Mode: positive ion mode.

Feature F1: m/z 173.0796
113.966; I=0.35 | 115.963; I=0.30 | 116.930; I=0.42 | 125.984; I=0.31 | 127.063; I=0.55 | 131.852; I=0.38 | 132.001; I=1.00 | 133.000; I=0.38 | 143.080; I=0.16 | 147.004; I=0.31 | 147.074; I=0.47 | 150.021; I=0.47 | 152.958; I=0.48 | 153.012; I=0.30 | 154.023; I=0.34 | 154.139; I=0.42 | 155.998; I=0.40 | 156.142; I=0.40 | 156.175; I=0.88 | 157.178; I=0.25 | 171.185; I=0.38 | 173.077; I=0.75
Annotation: Unassigned. Retention 265 s.

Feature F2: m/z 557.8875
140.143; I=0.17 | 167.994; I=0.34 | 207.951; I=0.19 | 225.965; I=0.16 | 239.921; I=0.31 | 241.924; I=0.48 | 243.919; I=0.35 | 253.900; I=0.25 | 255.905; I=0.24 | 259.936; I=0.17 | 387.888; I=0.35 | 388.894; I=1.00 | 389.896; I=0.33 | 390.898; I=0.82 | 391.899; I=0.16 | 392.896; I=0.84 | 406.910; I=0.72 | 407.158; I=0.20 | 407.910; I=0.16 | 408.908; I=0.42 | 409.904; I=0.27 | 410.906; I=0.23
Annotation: Reads as inorganic or metal-containing ion. Retention 302 s.

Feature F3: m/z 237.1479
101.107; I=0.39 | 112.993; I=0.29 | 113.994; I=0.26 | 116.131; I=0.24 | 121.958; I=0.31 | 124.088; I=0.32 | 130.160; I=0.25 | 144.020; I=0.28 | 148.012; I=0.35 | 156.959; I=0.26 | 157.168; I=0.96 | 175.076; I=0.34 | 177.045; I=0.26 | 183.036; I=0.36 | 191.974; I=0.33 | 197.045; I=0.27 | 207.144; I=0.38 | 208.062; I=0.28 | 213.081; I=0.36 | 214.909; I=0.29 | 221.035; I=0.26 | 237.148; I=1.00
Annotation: Small ions: 157.168 C9H21N2+, 130.160 C8H20N+, 101.107 C5H13N2+. Retention 374 s.

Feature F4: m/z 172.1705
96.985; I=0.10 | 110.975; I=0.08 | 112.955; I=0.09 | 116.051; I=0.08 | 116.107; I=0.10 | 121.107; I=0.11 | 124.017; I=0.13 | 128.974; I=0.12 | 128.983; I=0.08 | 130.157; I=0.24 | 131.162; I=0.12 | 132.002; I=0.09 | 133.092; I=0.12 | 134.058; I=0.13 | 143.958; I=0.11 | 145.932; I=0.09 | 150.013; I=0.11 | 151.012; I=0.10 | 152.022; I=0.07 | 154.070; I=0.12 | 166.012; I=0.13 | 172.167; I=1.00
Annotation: Best ion formula, uncertain: C10H22NO+. Retention 395 s.

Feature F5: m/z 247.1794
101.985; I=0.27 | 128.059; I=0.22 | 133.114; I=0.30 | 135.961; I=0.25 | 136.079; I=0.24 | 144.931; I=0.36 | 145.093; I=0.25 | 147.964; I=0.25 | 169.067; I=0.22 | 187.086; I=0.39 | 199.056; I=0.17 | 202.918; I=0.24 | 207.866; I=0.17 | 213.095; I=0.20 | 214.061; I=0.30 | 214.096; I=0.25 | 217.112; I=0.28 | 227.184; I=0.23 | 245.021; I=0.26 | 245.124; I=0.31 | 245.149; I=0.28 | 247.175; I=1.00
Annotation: Best ion formula, uncertain: C13H24N2NaO+. This ion alone may not settle the call. Some main peaks are unassigned, so the spectrum may be mixed. Retention 403 s.

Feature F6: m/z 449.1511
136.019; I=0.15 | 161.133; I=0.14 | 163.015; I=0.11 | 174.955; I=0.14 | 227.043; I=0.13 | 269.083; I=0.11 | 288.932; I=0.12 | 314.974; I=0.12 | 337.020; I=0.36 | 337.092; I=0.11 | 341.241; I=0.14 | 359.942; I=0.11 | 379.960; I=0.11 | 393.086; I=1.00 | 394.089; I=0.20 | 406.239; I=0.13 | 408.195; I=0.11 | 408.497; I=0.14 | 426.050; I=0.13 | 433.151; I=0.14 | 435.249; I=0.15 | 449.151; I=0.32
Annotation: Losses from the precursor: C4H8 to 393.086, C6H12O6 to 269.083. Ranked ion formulas (unconfirmed): C20H25N4O6S+ (57% of fragment height). Retention 426 s.

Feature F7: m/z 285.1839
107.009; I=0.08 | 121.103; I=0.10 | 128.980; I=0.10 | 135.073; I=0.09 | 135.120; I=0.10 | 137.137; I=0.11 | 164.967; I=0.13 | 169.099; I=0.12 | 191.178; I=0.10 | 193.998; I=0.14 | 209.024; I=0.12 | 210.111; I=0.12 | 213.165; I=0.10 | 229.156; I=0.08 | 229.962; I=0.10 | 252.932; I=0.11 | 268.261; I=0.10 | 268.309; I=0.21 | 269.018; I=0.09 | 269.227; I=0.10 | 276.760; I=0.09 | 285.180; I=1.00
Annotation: Small ions: 121.103 C9H13+. Retention 472 s.

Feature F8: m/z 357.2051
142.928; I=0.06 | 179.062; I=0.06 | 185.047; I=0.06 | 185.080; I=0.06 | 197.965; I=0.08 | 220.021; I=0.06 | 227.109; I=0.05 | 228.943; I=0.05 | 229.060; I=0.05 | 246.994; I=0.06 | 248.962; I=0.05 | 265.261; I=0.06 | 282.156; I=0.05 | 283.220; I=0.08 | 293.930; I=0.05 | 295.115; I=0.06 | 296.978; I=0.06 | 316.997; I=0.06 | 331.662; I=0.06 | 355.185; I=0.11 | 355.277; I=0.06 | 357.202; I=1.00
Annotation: Best ion formula, uncertain: C20H30NaO4+. Retention 491 s.

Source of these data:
Organism or sample type: Veillonella oral taxon 158
MS platform: maXis
Run details: material: biofilm extract
Project: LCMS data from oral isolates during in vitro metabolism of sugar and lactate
Tags: oral bacteria
